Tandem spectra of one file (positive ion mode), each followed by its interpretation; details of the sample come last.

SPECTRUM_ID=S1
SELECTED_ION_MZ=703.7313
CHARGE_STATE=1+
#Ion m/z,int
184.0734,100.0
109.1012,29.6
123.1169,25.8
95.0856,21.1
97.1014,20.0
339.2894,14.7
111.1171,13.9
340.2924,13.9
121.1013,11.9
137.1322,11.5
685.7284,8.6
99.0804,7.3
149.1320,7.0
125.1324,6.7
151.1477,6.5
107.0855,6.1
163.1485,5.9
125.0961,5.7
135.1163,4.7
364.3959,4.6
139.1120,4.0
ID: Small ions: 163.1485 C12H19+, 151.1477 C11H19+, 149.1320 C11H17+, 137.1322 C10H17+, 125.1324 C9H17+, 125.0961 C8H13O+, 123.1169 C9H15+, 121.1013 C9H13+, 111.1171 C8H15+, 109.1012 C8H13+, 107.0855 C8H11+, 97.1014 C7H13+, 95.0856 C7H11+. Retention time: 70.1 min.

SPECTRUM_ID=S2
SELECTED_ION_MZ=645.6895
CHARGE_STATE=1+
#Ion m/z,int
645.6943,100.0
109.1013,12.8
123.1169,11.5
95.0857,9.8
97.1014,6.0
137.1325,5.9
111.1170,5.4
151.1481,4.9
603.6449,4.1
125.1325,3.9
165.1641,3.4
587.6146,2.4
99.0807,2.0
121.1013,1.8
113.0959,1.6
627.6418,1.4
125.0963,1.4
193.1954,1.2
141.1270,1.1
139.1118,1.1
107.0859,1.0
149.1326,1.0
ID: Tentative composition C45H89O+. Retention time: 70.1 min.
Fragment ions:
  645.6943 C45H89O+ (precursor)
  603.6449 C42H83O+ (C3H6 lost)
  587.6146 C41H79O+ (C4H10 lost)
  193.1954 C14H25+
  165.1641 C12H21+
  151.1481 C11H19+
  149.1326 C11H17+
  141.1270 C9H17O+
  139.1118 C9H15O+
  137.1325 C10H17+
  125.1325 C9H17+
  125.0963 C8H13O+
  123.1169 C9H15+
  121.1013 C9H13+
  113.0959 C7H13O+
  111.1170 C8H15+
  109.1013 C8H13+
  107.0859 C8H11+
  99.0807 C6H11O+
  97.1014 C7H13+
  95.0857 C7H11+

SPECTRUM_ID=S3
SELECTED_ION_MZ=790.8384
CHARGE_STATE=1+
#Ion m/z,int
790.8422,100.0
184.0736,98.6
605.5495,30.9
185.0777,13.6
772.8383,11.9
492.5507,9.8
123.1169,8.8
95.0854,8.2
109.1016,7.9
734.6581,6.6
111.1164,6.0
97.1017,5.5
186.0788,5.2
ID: Small ions: 123.1169 C9H15+, 111.1164 C8H15+, 109.1016 C8H13+, 97.1017 C7H13+, 95.0854 C7H11+. Retention time: 70.2 min.

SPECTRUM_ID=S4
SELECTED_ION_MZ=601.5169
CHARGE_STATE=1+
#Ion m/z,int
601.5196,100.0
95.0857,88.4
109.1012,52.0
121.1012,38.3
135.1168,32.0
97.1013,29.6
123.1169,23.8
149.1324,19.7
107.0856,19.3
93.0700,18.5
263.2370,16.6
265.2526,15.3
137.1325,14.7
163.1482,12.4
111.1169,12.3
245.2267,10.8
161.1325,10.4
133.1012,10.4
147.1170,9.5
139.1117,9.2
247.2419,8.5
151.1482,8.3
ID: Ion C39H69O4+, likely [M+H-H2O]+ of C39H70O5; structure open. Retention time: 70.2 min.
Fragment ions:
  601.5196 C39H69O4+ (precursor)
  265.2526 C18H33O+
  263.2370 C18H31O+
  247.2419 C18H31+
  245.2267 C18H29+
  163.1482 C12H19+
  161.1325 C12H17+
  151.1482 C11H19+
  149.1324 C11H17+
  147.1170 C11H15+
  139.1117 C9H15O+
  137.1325 C10H17+
  135.1168 C10H15+
  133.1012 C10H13+
  123.1169 C9H15+
  121.1012 C9H13+
  111.1169 C8H15+
  109.1012 C8H13+
  107.0856 C8H11+
  97.1013 C7H13+
  95.0857 C7H11+
  93.0700 C7H9+

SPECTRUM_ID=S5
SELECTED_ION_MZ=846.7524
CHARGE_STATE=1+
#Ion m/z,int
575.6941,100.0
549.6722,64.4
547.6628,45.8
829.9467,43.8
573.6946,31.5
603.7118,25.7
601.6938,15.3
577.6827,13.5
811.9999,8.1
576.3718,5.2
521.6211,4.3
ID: Ion formula C53H100NO6+; adduct and structure open. This scan alone may not settle the call. Retention time: 70.3 min.

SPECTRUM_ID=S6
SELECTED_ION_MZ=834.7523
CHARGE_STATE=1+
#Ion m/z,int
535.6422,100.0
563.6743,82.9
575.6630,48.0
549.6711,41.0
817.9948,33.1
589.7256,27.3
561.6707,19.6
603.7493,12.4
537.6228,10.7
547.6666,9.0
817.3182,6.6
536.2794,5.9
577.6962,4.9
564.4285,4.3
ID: Ion formula C52H100NO6+; adduct and structure open. This scan alone may not settle the call. Retention time: 70.3 min.

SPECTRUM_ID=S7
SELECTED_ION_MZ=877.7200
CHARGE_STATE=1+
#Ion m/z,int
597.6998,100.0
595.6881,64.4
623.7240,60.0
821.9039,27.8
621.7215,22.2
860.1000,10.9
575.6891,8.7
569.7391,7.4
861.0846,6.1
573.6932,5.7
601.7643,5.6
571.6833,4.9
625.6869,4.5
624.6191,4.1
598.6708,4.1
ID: Ion formula C55H98NaO6+; adduct and structure open. This scan alone may not settle the call. Retention time: 70.3 min.

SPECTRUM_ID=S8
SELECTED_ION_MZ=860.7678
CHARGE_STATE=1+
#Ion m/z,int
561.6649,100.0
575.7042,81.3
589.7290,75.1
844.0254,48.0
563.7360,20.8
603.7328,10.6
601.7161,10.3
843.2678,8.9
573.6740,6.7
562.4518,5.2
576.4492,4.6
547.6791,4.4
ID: Ion formula C54H102NO6+; adduct and structure open. This scan alone may not settle the call. Retention time: 70.4 min.

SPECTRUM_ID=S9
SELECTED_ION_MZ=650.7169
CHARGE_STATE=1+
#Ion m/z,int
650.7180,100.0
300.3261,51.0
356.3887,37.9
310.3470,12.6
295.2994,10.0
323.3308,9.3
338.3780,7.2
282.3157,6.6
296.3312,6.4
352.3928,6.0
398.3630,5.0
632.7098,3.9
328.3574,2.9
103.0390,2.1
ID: Formula candidates: C44H92NO+, score 0.79. The first would be C44H91NO as [M+H]+. If C44H92NO+: main product ions: 632.7098 C44H90N+, 356.3887 C23H50NO+, 352.3928 C24H50N+, 338.3780 C23H48N+, 328.3574 C21H46NO+, 323.3308 C22H43O+, 310.3470 C21H44N+, 300.3261 C19H42NO+, 296.3312 C20H42N+, 295.2994 C20H39O+, 282.3157 C19H40N+. Retention time: 70.4 min.

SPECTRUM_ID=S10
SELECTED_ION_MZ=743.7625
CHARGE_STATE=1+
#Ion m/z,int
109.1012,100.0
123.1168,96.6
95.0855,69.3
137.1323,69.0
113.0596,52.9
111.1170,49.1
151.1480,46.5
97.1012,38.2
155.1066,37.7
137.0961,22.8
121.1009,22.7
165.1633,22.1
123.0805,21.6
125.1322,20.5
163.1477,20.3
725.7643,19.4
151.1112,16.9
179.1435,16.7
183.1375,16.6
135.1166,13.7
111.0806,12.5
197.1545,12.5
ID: Formula candidates: C51H99O2+, score 0.89. The first would be C51H98O2 as [M+H]+. If C51H99O2+: fragment formulas: 197.1545 C12H21O2+, 183.1375 C11H19O2+, 179.1435 C12H19O+, 165.1633 C12H21+, 163.1477 C12H19+, 155.1066 C9H15O2+, 151.1480 C11H19+, 151.1112 C10H15O+, 137.1323 C10H17+, 137.0961 C9H13O+, 135.1166 C10H15+, 125.1322 C9H17+, 123.1168 C9H15+, 123.0805 C8H11O+, 121.1009 C9H13+, 113.0596 C6H9O2+, 111.1170 C8H15+, 111.0806 C7H11O+, 109.1012 C8H13+, 97.1012 C7H13+, 95.0855 C7H11+. Retention time: 70.4 min.

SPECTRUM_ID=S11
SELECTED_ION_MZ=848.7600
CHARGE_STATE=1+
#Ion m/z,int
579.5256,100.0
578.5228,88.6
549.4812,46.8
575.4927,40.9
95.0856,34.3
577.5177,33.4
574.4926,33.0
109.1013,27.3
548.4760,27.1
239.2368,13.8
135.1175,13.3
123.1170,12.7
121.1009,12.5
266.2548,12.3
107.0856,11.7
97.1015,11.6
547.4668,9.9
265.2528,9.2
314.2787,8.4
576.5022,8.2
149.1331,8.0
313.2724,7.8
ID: Tentative composition C53H100NO6+. The selected precursor is its M+2 isotope peak. Retention time: 70.5 min.

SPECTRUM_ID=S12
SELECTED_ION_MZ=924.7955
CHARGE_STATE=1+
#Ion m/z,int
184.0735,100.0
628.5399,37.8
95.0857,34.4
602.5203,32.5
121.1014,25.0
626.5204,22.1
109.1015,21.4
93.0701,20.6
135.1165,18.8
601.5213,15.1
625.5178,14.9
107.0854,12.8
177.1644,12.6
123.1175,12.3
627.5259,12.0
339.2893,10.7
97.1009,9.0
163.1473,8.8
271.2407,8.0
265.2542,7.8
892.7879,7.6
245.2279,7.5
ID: Small ions: 135.1165 C10H15+, 123.1175 C9H15+, 121.1014 C9H13+, 109.1015 C8H13+, 107.0854 C8H11+, 97.1009 C7H13+, 95.0857 C7H11+, 93.0701 C7H9+. Retention time: 70.5 min.

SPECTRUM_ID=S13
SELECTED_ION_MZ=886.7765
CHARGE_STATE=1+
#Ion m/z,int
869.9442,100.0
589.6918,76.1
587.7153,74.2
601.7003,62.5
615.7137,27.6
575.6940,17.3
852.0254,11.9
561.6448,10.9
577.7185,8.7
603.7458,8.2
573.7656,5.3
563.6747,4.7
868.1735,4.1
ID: Tentative composition C56H102NO6+. The selected precursor is its M+2 isotope peak. Retention time: 70.6 min.

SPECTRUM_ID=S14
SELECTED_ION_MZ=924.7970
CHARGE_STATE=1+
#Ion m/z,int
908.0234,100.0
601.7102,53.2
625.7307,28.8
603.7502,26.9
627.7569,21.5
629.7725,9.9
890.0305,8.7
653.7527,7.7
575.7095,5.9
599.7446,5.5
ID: Tentative composition C59H106NO6+. This scan alone may not settle the call. Retention time: 70.7 min.

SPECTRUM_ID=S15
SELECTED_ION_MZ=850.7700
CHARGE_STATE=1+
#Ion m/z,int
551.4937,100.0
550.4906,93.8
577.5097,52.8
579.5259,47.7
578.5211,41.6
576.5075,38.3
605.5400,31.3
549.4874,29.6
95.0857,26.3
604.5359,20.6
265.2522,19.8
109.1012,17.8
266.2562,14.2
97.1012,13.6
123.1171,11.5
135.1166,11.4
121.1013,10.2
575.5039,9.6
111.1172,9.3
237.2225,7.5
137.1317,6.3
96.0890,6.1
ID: Tentative composition C53H102NO6+. The selected precursor is its M+2 isotope peak. Retention time: 70.7 min.

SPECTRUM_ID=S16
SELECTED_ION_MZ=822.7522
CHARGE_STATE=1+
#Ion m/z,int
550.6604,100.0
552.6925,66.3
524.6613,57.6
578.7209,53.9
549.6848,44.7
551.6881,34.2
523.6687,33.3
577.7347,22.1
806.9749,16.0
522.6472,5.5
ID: Tentative composition C51H100NO6+. Retention time: 70.8 min.

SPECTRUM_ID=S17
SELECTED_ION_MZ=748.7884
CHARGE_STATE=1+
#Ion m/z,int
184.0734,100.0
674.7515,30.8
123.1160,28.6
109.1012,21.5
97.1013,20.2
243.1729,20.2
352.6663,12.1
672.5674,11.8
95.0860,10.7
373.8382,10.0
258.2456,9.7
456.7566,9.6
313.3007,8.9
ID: Small ions: 109.1012 C8H13+, 97.1013 C7H13+, 95.0860 C7H11+. Retention time: 70.8 min.

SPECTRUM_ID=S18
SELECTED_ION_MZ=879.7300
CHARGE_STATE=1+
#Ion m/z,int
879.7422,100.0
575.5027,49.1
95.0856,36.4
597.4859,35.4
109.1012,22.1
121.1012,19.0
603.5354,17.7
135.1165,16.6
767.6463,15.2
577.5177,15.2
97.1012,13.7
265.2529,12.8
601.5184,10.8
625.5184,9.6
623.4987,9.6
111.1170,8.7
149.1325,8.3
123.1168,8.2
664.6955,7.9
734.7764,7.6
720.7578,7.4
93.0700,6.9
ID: Small ions: 149.1325 C11H17+, 135.1165 C10H15+, 123.1168 C9H15+, 121.1012 C9H13+, 111.1170 C8H15+, 109.1012 C8H13+, 97.1012 C7H13+, 95.0856 C7H11+, 93.0700 C7H9+. Retention time: 70.9 min.

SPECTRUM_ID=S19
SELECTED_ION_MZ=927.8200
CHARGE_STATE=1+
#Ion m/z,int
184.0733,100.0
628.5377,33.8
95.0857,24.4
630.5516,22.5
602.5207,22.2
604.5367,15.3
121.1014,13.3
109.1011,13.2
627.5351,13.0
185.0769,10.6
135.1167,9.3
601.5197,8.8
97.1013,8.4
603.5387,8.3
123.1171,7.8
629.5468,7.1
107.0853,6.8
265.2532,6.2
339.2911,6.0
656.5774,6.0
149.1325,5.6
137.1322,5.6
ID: Small ions: 149.1325 C11H17+, 137.1322 C10H17+, 135.1167 C10H15+, 123.1171 C9H15+, 121.1014 C9H13+, 109.1011 C8H13+, 107.0853 C8H11+, 97.1013 C7H13+, 95.0857 C7H11+. Retention time: 71.0 min.

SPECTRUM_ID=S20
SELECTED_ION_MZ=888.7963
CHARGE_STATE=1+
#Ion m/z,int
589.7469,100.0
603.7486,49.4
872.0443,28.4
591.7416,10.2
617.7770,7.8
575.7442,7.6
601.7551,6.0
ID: Ion formula C56H106NO6+; adduct and structure open. This scan alone may not settle the call. Retention time: 71.1 min.

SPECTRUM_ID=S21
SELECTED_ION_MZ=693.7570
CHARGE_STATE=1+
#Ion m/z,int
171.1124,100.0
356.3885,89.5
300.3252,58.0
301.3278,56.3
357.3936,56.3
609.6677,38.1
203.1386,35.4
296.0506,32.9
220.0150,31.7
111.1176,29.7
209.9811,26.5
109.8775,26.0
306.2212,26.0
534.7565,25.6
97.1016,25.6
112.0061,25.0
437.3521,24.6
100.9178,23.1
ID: Small ions: 111.1176 C8H15+, 97.1016 C7H13+. Retention time: 71.1 min.

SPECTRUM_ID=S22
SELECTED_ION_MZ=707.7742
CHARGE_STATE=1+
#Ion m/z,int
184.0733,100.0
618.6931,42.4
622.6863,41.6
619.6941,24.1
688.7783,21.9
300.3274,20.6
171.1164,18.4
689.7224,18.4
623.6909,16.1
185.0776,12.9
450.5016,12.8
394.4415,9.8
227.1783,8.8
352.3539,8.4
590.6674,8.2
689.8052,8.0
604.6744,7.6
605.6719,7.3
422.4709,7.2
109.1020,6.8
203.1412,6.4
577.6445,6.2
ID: Small ions: 171.1164 C13H15+, 109.1020 C8H13+. Retention time: 71.2 min.

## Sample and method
Source: Homo sapiens
MS platform: LTQ Orbitrap Velos
Sample metadata: material: primary human airway epithelial cells; treatment: icMERS-CoV infection; time: 12 h; method: lipidomics LC-MS/MS positive mode, HSS T3 column, LTQ Orbitrap Velos
Dataset: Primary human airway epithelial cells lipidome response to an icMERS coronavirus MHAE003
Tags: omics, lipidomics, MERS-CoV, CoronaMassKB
